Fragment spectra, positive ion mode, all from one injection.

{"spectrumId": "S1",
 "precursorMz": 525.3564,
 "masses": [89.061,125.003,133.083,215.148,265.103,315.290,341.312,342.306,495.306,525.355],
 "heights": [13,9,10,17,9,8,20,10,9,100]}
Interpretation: Fragments with one fitting formula: 89.061 C4H9O2+. Often a marker: 89.061 (polyethylene glycol unit); isomers are possible. No confident formula. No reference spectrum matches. RT 398 s.

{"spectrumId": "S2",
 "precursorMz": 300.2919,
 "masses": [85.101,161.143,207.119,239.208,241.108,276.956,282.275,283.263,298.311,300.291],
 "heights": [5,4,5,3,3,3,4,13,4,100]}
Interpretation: Tentative composition C18H38NO2+. RT 399 s.

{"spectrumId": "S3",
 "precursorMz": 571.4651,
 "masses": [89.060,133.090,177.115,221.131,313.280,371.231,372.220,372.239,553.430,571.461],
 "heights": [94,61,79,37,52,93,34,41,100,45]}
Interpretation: Fragments with one fitting formula: 89.060 C4H9O2+. Often a marker: 89.060 (polyethylene glycol unit); isomers are possible. No confident formula. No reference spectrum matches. RT 401 s.

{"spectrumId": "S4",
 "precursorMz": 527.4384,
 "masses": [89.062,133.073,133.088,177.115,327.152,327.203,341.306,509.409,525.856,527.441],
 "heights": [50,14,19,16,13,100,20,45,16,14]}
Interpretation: No confident formula. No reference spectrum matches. RT 402 s.

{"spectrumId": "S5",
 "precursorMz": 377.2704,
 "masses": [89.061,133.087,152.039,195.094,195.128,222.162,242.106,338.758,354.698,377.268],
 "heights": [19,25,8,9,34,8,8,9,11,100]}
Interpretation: Tentative composition C23H37O4+. A better scan would help confirm this. RT 406 s.

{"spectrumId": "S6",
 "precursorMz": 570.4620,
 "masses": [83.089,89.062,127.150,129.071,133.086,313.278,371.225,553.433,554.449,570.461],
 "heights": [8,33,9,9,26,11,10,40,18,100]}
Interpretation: Precursor loses NH3 to 553.433. Fragments with one fitting formula: 129.071 C10H9+. No confident formula. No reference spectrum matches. RT 408 s.

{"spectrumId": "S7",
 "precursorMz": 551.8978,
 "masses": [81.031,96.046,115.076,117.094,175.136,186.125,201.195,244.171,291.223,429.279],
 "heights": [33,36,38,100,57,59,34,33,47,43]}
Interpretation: Fragments with one fitting formula: 115.076 C6H11O2+. No confident formula. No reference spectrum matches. RT 412 s.

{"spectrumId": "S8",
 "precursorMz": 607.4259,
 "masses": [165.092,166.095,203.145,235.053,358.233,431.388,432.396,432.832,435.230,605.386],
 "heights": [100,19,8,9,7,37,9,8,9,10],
 "ion": ["C10H13O2+","","","","","C29H51O2+","","","",""]}
Interpretation: Tentative composition C35H59O8+. A better scan would help confirm this. RT 413 s.

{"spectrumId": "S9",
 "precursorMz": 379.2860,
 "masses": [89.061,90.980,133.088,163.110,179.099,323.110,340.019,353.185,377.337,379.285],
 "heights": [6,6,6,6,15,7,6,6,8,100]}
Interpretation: Tentative composition C23H39O4+. A better scan would help confirm this. RT 431 s.

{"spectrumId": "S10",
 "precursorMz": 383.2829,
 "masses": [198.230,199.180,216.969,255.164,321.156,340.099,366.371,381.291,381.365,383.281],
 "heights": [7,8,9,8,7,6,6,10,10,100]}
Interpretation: Tentative composition C22H39O5+. A better scan would help confirm this. RT 433 s.

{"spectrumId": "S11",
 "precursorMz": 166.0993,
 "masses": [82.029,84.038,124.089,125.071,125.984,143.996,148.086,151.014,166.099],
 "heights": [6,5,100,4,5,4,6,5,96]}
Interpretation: Precursor loses C2H2O to 124.089. Fragments with one fitting formula: 82.029 C4H4NO+. No confident formula. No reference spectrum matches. RT 437 s.

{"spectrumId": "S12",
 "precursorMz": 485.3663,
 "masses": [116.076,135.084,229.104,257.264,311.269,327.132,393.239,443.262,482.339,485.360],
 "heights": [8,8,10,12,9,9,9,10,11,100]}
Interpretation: Tentative composition C31H49O4+. A better scan would help confirm this. RT 439 s.

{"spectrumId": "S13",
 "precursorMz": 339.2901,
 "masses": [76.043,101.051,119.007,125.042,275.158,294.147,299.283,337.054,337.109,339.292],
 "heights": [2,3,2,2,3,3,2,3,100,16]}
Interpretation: Tentative composition C21H39O3+. A better scan would help confirm this. Some main peaks are unassigned, so the spectrum may be mixed. RT 443 s.

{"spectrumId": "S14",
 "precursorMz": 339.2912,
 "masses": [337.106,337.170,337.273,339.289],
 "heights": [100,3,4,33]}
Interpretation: Tentative composition C21H39O3+. A better scan would help confirm this. Some main peaks are unassigned, so the spectrum may be mixed. RT 444 s.

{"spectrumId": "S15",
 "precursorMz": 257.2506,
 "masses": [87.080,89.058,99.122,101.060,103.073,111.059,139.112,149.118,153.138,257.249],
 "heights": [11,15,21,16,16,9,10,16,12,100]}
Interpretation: No confident formula. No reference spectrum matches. RT 447 s.

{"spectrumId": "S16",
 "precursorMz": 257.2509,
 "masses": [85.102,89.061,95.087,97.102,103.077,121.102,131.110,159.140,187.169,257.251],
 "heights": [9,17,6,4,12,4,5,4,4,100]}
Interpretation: No confident formula. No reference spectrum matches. RT 449 s.

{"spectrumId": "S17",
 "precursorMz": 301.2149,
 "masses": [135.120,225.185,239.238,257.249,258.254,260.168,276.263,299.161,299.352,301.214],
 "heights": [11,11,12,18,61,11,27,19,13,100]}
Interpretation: Tentative composition C20H29O2+. A better scan would help confirm this. Some main peaks are unassigned, so the spectrum may be mixed. RT 449 s.

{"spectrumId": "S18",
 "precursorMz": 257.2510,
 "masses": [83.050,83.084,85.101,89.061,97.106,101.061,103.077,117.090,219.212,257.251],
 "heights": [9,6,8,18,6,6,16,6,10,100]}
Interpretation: No confident formula. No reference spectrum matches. RT 450 s.

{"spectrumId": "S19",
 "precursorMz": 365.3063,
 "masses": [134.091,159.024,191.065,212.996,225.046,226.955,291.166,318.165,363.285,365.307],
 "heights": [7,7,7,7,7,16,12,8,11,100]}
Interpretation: Tentative composition C23H41O3+. A better scan would help confirm this. RT 451 s.

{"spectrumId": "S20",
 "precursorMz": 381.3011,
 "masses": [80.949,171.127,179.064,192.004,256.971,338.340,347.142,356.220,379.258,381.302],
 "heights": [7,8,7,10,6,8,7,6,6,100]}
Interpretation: Tentative composition C23H41O4+. A better scan would help confirm this. RT 459 s.

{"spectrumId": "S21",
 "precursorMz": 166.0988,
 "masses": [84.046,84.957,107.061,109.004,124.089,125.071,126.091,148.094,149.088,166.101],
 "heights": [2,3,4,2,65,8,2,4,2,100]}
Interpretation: Precursor loses C2H2O to 124.089. Tentative formulas, best first: C8H12N3O+ (score 0.57, explains 57%). The first would be C8H11N3O as [M+H]+. Under C8H12N3O+: main product ions: 125.071 C6H9N2O+, 107.061 C6H7N2+. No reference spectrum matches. RT 472 s.

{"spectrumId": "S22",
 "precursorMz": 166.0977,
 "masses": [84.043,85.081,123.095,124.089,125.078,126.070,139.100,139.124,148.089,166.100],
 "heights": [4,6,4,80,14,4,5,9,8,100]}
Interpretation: Tentative formulas, best first: C8H12N3O+ (score 0.26, explains 37%). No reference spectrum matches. RT 480 s.

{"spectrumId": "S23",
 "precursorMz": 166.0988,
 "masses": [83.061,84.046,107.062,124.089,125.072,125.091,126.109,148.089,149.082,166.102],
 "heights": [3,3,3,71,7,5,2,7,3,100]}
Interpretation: Precursor loses C2H2O to 124.089. Tentative formulas, best first: C8H12N3O+ (score 0.15, explains 49%). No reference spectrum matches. RT 490 s.

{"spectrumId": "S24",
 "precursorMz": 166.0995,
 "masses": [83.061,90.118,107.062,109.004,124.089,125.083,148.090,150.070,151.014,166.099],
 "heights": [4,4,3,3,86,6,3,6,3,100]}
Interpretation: Precursor loses C2H2O to 124.089. Tentative formulas, best first: C6H17NO2P+ (score 0.14, explains 41%). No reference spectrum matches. RT 490 s.

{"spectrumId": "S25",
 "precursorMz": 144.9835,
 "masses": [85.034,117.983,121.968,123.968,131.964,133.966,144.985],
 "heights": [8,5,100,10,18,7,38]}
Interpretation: Tentative composition C5H2N2NaS+. This spectrum alone may not be enough to confirm it. Some main peaks are unassigned, so the spectrum may be mixed. RT 492 s.

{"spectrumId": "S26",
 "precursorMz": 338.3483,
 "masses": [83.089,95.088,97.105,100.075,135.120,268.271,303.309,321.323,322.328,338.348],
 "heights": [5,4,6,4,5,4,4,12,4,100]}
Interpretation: Precursor loses NH3 to 321.323. No confident formula. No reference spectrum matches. RT 497 s.

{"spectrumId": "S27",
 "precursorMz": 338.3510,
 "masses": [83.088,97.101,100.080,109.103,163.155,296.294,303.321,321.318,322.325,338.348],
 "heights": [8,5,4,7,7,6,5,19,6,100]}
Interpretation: Fragments with one fitting formula: 97.101 C7H13+. No confident formula. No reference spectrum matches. RT 498 s.

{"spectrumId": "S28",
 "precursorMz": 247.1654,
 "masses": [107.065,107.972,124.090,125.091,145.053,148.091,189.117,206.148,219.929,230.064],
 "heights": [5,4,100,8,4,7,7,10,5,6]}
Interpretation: Tentative composition C12H19N6+. A better scan would help confirm this. Some main peaks are unassigned, so the spectrum may be mixed. RT 502 s.

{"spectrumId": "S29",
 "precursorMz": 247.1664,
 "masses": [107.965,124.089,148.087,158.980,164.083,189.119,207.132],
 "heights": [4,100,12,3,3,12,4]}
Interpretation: Tentative composition C12H19N6+. A better scan would help confirm this. Some main peaks are unassigned, so the spectrum may be mixed. RT 507 s.

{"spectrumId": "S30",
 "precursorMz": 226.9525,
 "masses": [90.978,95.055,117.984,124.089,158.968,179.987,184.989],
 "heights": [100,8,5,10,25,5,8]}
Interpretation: Reads as salt cluster ion (C3HO4F3Na3+). A better scan would help confirm this. RT 508 s.

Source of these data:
Organism or sample type: Homo sapiens
MS platform: impact
Time: day 12
Extract: ethanol-water (9:1)
Clinical group: healthy
Method: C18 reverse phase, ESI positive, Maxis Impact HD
Material: feces
Title: Malawi Legume Study
Keywords: Stool, metabolomics
MassIVE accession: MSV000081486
